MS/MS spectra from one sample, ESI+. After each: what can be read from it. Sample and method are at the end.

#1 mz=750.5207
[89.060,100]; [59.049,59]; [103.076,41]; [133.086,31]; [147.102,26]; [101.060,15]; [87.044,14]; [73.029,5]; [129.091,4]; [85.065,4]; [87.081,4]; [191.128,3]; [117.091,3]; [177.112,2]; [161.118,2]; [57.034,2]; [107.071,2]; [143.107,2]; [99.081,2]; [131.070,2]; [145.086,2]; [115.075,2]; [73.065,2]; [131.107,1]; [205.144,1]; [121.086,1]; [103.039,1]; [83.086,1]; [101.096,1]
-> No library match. Formula: undetermined. By mass alone: 133.086 C6H13O3+, 103.076 C5H11O2+, 101.060 C5H9O2+, 89.060 C4H9O2+, 87.044 C4H7O2+, 59.049 C3H7O+. Commonly read as 133.086 (polyethylene glycol unit), 89.060 (polyethylene glycol unit), though other structures fit. Elutes at 1014 s.

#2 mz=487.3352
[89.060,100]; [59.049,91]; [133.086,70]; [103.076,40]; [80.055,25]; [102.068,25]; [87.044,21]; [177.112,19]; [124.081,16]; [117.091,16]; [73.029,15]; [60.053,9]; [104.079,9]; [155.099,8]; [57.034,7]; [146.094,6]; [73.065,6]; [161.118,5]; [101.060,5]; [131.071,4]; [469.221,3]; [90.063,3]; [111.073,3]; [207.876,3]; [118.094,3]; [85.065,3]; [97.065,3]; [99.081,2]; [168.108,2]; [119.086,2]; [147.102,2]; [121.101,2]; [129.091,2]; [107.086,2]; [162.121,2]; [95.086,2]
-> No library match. Formula: undetermined. By mass alone: 161.118 C8H17O3+, 133.086 C6H13O3+, 117.091 C6H13O2+, 103.076 C5H11O2+, 101.060 C5H9O2+, 89.060 C4H9O2+, 87.044 C4H7O2+, 73.065 C4H9O+, 73.029 C3H5O2+, 59.049 C3H7O+, 57.034 C3H5O+. Commonly read as 133.086 (polyethylene glycol unit), 89.060 (polyethylene glycol unit), though other structures fit. Elutes at 1015 s.

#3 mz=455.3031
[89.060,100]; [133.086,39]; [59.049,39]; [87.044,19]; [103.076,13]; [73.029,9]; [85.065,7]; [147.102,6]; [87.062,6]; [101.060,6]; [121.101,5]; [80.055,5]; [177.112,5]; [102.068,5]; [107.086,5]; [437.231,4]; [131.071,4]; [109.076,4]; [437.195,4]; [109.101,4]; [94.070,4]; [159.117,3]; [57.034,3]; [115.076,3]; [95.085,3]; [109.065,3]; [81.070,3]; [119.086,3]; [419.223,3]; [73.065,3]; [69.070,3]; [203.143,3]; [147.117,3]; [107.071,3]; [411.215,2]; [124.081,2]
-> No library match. Formula: undetermined. By mass alone: 147.102 C7H15O3+, 121.101 C9H13+, 103.076 C5H11O2+, 101.060 C5H9O2+, 89.060 C4H9O2+, 87.044 C4H7O2+, 73.029 C3H5O2+, 59.049 C3H7O+. Commonly read as 89.060 (polyethylene glycol unit), though other structures fit. Elutes at 1015 s.

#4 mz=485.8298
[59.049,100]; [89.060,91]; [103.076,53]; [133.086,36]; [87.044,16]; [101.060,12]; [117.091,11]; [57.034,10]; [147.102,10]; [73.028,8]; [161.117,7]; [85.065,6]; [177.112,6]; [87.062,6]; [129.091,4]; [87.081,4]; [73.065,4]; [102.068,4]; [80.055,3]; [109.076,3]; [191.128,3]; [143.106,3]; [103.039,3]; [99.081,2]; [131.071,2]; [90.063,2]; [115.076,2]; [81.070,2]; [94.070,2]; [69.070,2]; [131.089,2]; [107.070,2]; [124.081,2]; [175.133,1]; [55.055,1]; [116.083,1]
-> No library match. Formula: undetermined. By mass alone: 133.086 C6H13O3+, 117.091 C6H13O2+, 103.076 C5H11O2+, 101.060 C5H9O2+, 89.060 C4H9O2+, 87.044 C4H7O2+, 85.065 C5H9O+, 73.028 C3H5O2+, 59.049 C3H7O+, 57.034 C3H5O+. Commonly read as 133.086 (polyethylene glycol unit), 89.060 (polyethylene glycol unit), though other structures fit. Elutes at 1015 s.

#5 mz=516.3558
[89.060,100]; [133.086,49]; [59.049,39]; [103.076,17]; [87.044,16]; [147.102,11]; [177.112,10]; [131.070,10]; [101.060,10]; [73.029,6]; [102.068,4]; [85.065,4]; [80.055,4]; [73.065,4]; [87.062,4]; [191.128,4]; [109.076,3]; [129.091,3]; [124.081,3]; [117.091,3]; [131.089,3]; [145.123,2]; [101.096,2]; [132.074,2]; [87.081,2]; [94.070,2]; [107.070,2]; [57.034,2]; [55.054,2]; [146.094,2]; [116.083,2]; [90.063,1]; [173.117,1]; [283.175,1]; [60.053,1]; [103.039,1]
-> Best ion formula, uncertain: C24H54NO8S+. The call may need more than this one scan. Confidence 0.59. Elutes at 1016 s.
Peak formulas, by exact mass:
m/z 59.049 C3H7O+
m/z 73.029 C3H5O2+
m/z 85.065 C5H9O+
m/z 87.044 C4H7O2+
m/z 89.060 C4H9O2+
m/z 101.060 C5H9O2+
m/z 103.076 C5H11O2+
m/z 131.070 C6H11O3+
m/z 133.086 C6H13O3+
m/z 147.102 C7H15O3+
m/z 177.112 C8H17O4+

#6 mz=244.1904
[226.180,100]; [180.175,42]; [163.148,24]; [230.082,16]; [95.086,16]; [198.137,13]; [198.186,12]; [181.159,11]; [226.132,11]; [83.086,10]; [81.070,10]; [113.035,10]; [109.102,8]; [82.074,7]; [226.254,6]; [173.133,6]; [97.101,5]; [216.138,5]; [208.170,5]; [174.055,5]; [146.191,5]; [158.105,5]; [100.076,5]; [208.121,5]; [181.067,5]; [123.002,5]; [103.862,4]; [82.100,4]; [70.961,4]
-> [M+H]+ of C13H25NO3; a weak lead is N-Undecanoylglycine, CCCCCCCCCCC(=O)NCC(=O)O or something close to it. Likely class: Carboxylic acids and derivatives. Confidence 0.52. Elutes at 1016 s.
Chance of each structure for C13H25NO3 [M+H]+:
N-Undecanoylglycine, CCCCCCCCCCC(=O)NCC(=O)O (52%)
none of these (48%)
Peak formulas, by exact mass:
m/z 81.070 C6H9+ (C7H17NO3 lost)
m/z 83.086 C6H11+ (C7H15NO3 lost)
m/z 95.086 C7H11+ (C6H15NO3 lost)
m/z 97.101 C7H13+ (C6H13NO3 lost)
m/z 100.076 C5H10NO+ (C8H16O2 lost)
m/z 109.102 C8H13+ (C5H13NO3 lost)
m/z 163.148 C12H19+ (CH7NO3 lost)
m/z 173.133 C13H17+ (H9NO3 lost)
m/z 180.175 C12H22N+ (CH2O2 + H2O lost)
m/z 181.159 C12H21O+ (CH5NO2 lost)
m/z 198.186 C12H24NO+ (CH2O2 lost)
m/z 208.170 C13H22NO+ (2 H2O lost)
m/z 226.180 C13H24NO2+ (H2O lost)

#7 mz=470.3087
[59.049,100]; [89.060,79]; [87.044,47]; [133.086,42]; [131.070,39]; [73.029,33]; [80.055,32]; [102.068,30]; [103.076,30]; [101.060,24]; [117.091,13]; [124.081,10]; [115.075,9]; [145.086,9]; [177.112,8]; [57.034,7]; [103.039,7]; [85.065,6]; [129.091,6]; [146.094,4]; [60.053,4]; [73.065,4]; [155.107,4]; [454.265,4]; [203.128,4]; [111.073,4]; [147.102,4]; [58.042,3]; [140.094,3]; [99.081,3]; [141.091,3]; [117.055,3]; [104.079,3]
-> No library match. Candidate ion formulas, none certain: C23H45NNaO7+ (score 0.10, explains 90%). By mass alone: 145.086 C7H13O3+, 131.070 C6H11O3+, 129.091 C7H13O2+, 103.076 C5H11O2+, 103.039 C4H7O3+, 101.060 C5H9O2+, 89.060 C4H9O2+, 87.044 C4H7O2+, 85.065 C5H9O+, 73.029 C3H5O2+, 59.049 C3H7O+, 57.034 C3H5O+. Commonly read as 89.060 (polyethylene glycol unit), though other structures fit. Elutes at 1017 s.

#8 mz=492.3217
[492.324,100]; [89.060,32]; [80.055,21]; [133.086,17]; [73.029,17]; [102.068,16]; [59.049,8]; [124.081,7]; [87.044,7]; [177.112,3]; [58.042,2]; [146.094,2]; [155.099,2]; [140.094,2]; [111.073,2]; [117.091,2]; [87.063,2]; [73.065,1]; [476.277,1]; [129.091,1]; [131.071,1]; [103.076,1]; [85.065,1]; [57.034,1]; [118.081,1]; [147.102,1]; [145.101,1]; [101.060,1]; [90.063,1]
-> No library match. Formula: undetermined. By mass alone: 89.060 C4H9O2+, 87.044 C4H7O2+, 73.029 C3H5O2+, 59.049 C3H7O+. Commonly read as 89.060 (polyethylene glycol unit), though other structures fit. Elutes at 1018 s.

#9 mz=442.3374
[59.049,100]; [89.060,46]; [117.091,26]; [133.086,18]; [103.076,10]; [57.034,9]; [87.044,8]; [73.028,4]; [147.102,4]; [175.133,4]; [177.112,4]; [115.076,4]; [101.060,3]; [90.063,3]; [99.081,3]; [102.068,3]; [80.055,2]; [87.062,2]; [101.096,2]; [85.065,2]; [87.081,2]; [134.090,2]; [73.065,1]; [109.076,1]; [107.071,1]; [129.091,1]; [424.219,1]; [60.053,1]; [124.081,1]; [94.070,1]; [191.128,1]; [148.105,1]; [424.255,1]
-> [M+NH4]+ of C21H44O8; best candidate, uncertain: PPG (7), CC(O)COC(C)COC(C)COC(C)COC(C)COC(C)COC(C)CO. Likely class: Organooxygen compounds. Confidence 0.50. Elutes at 1019 s.
Chance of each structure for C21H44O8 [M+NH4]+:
PPG (7), CC(O)COC(C)COC(C)COC(C)COC(C)COC(C)COC(C)CO (50%)
OCCCOCCCOCCCOCCCOCCCOCCCOCCCO (6%)
CC(C)OCC(C)OCC(C)OCC(C)OCC(C)OCCOCCOCCO (in silico) (4%)
none of these (40%)
Peak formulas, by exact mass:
m/z 57.034 C3H5O+
m/z 59.049 C3H7O+
m/z 73.028 C3H5O2+
m/z 87.044 C4H7O2+
m/z 89.060 C4H9O2+
m/z 103.076 C5H11O2+
m/z 117.091 C6H13O2+
m/z 133.086 C6H13O3+
m/z 147.102 C7H15O3+
m/z 175.133 C9H19O3+

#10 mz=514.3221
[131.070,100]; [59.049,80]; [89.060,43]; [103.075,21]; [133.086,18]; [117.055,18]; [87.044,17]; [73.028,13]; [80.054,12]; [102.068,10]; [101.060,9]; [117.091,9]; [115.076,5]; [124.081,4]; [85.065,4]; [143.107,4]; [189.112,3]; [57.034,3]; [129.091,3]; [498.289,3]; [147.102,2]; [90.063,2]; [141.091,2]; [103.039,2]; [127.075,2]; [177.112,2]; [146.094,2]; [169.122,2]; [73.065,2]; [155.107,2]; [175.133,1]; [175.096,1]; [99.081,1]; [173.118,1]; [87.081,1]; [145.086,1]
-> Likely formula C23H44O11 ([M+NH4]+, ion C23H48NO11+). Confidence 0.87. Elutes at 1021 s.
Peak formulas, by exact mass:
m/z 59.049 C3H7O+
m/z 73.028 C3H5O2+
m/z 87.044 C4H7O2+
m/z 89.060 C4H9O2+
m/z 101.060 C5H9O2+
m/z 103.075 C5H11O2+
m/z 115.076 C6H11O2+
m/z 117.055 C5H9O3+
m/z 117.091 C6H13O2+
m/z 131.070 C6H11O3+
m/z 133.086 C6H13O3+

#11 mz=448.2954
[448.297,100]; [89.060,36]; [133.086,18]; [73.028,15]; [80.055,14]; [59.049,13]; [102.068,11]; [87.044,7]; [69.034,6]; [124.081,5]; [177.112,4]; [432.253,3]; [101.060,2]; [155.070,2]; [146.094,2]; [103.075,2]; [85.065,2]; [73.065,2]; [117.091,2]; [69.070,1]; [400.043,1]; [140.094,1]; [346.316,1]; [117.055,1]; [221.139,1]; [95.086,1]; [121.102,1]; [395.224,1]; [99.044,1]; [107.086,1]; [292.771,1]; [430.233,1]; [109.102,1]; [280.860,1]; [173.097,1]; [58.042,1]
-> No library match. Formula: undetermined. By mass alone: 133.086 C6H13O3+, 89.060 C4H9O2+, 87.044 C4H7O2+, 85.065 C5H9O+, 73.028 C3H5O2+, 69.034 C4H5O+, 59.049 C3H7O+. Commonly read as 133.086 (polyethylene glycol unit), 89.060 (polyethylene glycol unit), though other structures fit. Elutes at 1022 s.

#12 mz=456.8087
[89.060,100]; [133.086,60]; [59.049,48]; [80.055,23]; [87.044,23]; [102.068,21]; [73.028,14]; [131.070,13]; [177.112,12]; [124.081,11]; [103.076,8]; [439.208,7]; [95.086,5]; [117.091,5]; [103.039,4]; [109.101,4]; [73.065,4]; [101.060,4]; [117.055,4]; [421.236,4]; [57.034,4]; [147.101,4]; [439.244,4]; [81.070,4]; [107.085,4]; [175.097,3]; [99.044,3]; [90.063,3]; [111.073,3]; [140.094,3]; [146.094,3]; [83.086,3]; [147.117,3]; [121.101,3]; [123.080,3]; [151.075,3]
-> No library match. Formula: undetermined. By mass alone: 133.086 C6H13O3+, 103.076 C5H11O2+, 89.060 C4H9O2+, 87.044 C4H7O2+, 73.028 C3H5O2+, 59.049 C3H7O+. Commonly read as 133.086 (polyethylene glycol unit), 89.060 (polyethylene glycol unit), though other structures fit. Elutes at 1022 s.

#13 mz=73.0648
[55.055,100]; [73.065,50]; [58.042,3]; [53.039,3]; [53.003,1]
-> Likely formula C4H8O ([M+H]+, ion C4H9O+). Likely class: Organooxygen compounds. Confidence 0.95. Elutes at 1023 s.
Chance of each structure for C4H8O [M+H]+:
Butanone, CCC(C)=O (47%)
2-methylpropanal, CC(C)C=O (11%)
none of these (42%)
Peak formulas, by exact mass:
m/z 55.055 C4H7+ (H2O lost)
m/z 73.065 precursor

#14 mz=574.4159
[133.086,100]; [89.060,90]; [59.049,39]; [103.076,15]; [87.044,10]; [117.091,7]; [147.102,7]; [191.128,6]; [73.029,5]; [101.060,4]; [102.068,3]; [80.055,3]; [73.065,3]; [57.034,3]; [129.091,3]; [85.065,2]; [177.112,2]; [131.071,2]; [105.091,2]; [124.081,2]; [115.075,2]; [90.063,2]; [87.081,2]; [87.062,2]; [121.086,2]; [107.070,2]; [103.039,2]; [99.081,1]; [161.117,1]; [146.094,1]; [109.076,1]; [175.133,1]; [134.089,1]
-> Likely formula C27H56O11 ([M+NH4]+, ion C27H60NO11+). Likely class: Organooxygen compounds. Confidence 0.85. Elutes at 1023 s.
Chance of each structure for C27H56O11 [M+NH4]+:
CC(CO)OCC(C)OCC(C)OCC(C)OCC(C)OCC(C)OCC(C)OCCOCCOCCO (in silico) (14%)
none of these (86%)
Peak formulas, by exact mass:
m/z 59.049 C3H7O+
m/z 73.029 C3H5O2+
m/z 87.044 C4H7O2+
m/z 89.060 C4H9O2+
m/z 103.076 C5H11O2+
m/z 117.091 C6H13O2+
m/z 133.086 C6H13O3+
m/z 147.102 C7H15O3+
m/z 191.128 C9H19O4+

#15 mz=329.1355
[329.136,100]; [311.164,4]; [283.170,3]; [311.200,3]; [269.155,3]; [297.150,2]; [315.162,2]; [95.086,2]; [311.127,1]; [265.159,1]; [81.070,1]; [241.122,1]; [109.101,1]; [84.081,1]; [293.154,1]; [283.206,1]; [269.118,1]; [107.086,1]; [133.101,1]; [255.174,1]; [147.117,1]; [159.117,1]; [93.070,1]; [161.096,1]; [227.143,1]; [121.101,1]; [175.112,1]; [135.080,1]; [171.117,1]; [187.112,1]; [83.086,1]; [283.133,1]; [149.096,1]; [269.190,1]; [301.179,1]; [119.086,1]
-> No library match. Formula: undetermined. By mass alone: 171.117 C13H15+, 159.117 C12H15+, 149.096 C10H13O+, 147.117 C11H15+, 133.101 C10H13+, 121.101 C9H13+, 119.086 C9H11+, 109.101 C8H13+, 107.086 C8H11+, 95.086 C7H11+, 93.070 C7H9+, 84.081 C5H10N+, 83.086 C6H11+, 81.070 C6H9+. Commonly read as 84.081 (lysine or pipecolate immonium), though other structures fit. Elutes at 1023 s.

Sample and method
MS platform: Q Exactive HF
Preparation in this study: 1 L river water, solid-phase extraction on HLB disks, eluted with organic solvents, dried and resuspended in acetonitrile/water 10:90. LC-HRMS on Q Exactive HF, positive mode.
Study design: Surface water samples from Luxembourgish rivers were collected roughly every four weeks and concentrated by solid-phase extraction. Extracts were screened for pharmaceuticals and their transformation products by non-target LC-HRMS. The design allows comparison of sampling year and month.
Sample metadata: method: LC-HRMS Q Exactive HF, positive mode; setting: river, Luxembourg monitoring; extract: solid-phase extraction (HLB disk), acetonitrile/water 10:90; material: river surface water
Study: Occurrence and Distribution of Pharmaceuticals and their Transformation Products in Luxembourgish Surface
